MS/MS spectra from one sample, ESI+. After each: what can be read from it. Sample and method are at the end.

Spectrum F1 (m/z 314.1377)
83.021/0.058 83.060/0.050 268.096/1.000 [C16H14NO3+ loss of C2H6O] 269.100/0.175 286.107/0.347 [C16H16NO4+ loss of C2H4]
-> Likely Coumarin 314, CCOC(=O)c1cc2cc3c4c(c2oc1=O)CCCN4CCC3 (C18H19NO4, [M+H]+). Likely class: Coumarins and derivatives. Confidence 0.86. RT 277 s.
Candidates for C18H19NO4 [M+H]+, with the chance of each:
  Coumarin 314, CCOC(=O)c1cc2cc3c4c(c2oc1=O)CCCN4CCC3 86%
  not listed 14%

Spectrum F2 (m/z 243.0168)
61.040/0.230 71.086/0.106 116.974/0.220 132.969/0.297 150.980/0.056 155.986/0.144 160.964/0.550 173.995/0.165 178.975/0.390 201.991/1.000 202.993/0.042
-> Likely inorganic or metal-containing ion. Confidence 0.80. RT 271 s.

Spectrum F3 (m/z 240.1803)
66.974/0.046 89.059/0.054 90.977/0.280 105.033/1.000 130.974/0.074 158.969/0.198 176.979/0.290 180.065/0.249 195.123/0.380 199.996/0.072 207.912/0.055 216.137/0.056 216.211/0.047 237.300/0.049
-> Precursor loses C2H7N to 195.123. RT 32 s.

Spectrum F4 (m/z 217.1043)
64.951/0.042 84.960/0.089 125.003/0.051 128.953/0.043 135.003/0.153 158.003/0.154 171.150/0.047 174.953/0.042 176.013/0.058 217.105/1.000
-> Likely inorganic or metal-containing ion. This scan alone may not settle the call. Confidence 0.78. RT 200 s.

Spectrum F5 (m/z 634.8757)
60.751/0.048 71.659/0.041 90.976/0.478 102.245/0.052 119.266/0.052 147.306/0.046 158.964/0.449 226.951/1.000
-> Likely inorganic or metal-containing ion. Confidence 0.80. RT 16 s.

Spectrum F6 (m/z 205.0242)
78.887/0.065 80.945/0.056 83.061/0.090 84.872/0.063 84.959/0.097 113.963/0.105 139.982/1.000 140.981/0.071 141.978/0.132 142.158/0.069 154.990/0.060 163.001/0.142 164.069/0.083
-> Unassigned. RT 175 s.

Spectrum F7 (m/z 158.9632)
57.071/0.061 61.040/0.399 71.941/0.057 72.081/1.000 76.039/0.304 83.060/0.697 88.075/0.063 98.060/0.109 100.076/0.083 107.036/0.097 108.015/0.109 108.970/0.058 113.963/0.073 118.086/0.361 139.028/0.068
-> No confident match or formula. RT 256 s.

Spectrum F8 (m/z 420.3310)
53.996/0.051 64.016/0.058 66.079/0.063 89.060/0.369 95.085/0.081 [C7H11+] 107.085/0.095 [C8H11+] 109.101/0.071 [C8H13+] 121.101/0.088 [C9H13+] 133.086/0.227 135.117/0.723 [C10H15+] 151.097/0.083 [C6H15O4+] 153.128/0.079 [C10H17O+] 191.179/0.333 [C14H23+] 195.123/1.000 [C8H19O5+] 204.120/0.061 266.297/0.059 270.181/0.065 273.918/0.070
-> Ion C22H46NO6+, likely [M+NH4]+ of C22H42O6; structure open. Confidence 0.87. RT 288 s.

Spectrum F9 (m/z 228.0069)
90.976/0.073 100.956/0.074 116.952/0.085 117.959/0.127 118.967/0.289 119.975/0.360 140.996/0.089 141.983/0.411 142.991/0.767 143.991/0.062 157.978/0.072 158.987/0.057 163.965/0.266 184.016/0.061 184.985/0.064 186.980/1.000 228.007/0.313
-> Likely inorganic or metal-containing ion. Confidence 0.80. RT 324 s.

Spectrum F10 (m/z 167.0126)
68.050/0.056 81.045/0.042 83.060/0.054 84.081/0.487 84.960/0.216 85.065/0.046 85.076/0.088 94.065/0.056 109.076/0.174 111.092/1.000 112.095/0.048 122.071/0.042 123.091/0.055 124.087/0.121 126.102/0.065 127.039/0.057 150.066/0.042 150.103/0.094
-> Unassigned. RT 4 s.

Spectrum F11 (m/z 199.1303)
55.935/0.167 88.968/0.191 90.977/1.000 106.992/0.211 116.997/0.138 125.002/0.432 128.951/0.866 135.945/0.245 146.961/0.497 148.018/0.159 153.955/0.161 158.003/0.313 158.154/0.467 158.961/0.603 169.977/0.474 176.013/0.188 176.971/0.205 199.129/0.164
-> No annotation. RT 167 s.

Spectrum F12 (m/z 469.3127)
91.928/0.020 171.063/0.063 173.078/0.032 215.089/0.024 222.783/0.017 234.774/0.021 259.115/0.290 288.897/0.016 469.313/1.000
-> Candidate ion formulas, none certain: C24H46NaO7+ (score 0.22, explains 67%). RT 289 s.

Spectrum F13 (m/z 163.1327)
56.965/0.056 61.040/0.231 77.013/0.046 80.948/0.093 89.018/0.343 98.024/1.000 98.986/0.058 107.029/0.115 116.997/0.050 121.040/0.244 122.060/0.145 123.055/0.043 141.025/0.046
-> Best ion formula, uncertain: C8H19O3+. Some main peaks are unassigned, so the spectrum may be mixed. RT 146 s.

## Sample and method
Instrument: Q Exactive
Run type: blank
Method: C18 RP-UHPLC, Q Exactive, positive mode
